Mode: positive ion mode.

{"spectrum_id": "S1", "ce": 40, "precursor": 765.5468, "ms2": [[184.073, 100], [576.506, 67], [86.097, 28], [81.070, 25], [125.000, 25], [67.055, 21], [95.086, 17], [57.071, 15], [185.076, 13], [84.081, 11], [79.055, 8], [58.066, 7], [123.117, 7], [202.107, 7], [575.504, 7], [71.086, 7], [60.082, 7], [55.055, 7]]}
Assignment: Best ion formula, uncertain: C40H79NO10P+. The selected precursor is its M+1 isotope peak. (p = 0.78). Retention time: 5.8 min.

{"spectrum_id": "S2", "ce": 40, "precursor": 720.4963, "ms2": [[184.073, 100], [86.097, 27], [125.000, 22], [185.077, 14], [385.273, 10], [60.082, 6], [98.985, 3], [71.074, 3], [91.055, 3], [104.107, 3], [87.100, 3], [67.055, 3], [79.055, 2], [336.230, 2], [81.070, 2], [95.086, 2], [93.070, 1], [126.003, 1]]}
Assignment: Likely formula C41H70NO7P ([M+H]+, ion C41H71NO7P+). Class: Glycerophospholipids. (p = 0.75) The spectrum may be mixed. Retention time: 5.7 min.
Annotated peaks: 125.000: C2H6O4P+; 86.097: C5H12N+; 60.082: C3H10N+

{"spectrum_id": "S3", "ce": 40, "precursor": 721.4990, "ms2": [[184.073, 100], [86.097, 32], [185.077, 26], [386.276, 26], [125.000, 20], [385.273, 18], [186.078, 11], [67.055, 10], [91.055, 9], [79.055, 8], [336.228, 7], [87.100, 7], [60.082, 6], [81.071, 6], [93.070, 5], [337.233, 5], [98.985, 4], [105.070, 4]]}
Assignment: Best ion formula, uncertain: C41H71NO7P+. The selected precursor is its M+1 isotope peak. (p = 0.73). Retention time: 5.8 min.

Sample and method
Organism: Mus musculus
MS platform: Thermo Q Exactive Plus Orbitrap
Treatment: transverse aortic constriction
Material: heart
Time: 2 weeks post-surgery
Method: positive ion mode, reversed phase C18
Genotype: Fgf21 floxed control (wild type)
Run details: sample source: Heart
Study: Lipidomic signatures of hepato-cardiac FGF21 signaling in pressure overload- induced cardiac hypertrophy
